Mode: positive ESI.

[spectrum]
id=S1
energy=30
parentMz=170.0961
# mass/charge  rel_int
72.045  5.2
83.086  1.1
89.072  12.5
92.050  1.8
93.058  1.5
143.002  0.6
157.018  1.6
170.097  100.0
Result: The ion is C12H12N+. RT 1411 s.

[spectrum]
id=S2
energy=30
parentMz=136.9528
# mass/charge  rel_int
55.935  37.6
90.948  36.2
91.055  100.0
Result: Reads as inorganic or metal-containing ion. This scan alone may not settle the call. RT 1412 s.

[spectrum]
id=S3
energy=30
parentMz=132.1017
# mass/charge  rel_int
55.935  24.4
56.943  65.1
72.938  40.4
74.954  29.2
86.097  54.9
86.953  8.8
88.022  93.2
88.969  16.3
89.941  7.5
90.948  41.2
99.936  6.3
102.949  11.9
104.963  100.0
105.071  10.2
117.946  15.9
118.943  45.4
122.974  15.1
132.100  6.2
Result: The ion is C6H14NO2+. Some main peaks are unassigned, so the spectrum may be mixed. RT 1412 s.

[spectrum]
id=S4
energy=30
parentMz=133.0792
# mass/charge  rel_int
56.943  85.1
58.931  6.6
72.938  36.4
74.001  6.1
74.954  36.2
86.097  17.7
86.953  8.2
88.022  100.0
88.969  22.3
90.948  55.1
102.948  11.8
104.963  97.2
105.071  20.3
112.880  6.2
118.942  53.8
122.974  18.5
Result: Ion formula probably C5H13N2S+. Some main peaks are unassigned, so the spectrum may be mixed. The spectrum may be mixed. RT 1412 s.

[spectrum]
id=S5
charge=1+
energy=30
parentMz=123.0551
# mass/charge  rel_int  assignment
79.055  2.4
80.050  7.3  C5H6N+ (HNCO lost)
81.071  1.4
90.904  2.1
95.049  6.2
96.045  4.9  C5H6NO+ (HCN lost)
123.056  100.0  C6H7N2O+ (precursor)
Result: Tentatively Nicotinamide, NC(=O)c1cccnc1 (C6H6N2O, [M+H]+). Class: Pyridines and derivatives. RT 1411 s.
Candidates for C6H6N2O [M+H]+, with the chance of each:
  Nicotinamide, NC(=O)c1cccnc1 0.56
  Isonicotinamide, NC(=O)c1ccncc1 0.05
  not listed 0.39

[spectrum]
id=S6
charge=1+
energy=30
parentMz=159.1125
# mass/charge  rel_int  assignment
72.045  100.0  C3H6NO+ (C4H9NO lost)
72.938  9.5
90.948  4.3
114.055  51.3  C5H8NO2+ (C2H7N lost)
116.967  6.0
130.982  9.1
131.973  4.7
141.958  6.1
144.998  12.3
156.997  4.3
Result: Tentatively N,N-dimethylmorpholine-4-carboxamide, CN(C)C(=O)N1CCOCC1 or a related isomer (C7H14N2O2, [M+H]+). RT 1412 s.
Candidates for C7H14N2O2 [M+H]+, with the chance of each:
  N,N-dimethylmorpholine-4-carboxamide, CN(C)C(=O)N1CCOCC1 0.48
  not listed 0.52

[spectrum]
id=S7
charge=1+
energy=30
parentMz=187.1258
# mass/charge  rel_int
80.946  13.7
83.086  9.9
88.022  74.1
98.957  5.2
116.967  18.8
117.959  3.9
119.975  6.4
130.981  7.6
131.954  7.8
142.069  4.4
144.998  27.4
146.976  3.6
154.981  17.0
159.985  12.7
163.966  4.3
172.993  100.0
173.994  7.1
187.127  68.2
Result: Likely formula C9H18N2S ([M+H]+, ion C9H19N2S+). Some main peaks are unassigned, so the spectrum may be mixed. RT 1412 s.

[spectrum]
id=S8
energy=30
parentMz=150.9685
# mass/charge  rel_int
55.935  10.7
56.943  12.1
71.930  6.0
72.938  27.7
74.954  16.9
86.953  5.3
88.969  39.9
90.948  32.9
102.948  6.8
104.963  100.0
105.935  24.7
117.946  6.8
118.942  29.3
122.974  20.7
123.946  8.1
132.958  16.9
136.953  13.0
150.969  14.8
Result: Reads as inorganic or metal-containing ion. RT 1411 s.

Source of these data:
Organism or sample type: Homo sapiens
Acquired on: Agilent 6545 QTOF
Genotype: control (empty vector)
Extract: 80% methanol
Material: breast cancer cells
Strain: MDA-MB-231
Sample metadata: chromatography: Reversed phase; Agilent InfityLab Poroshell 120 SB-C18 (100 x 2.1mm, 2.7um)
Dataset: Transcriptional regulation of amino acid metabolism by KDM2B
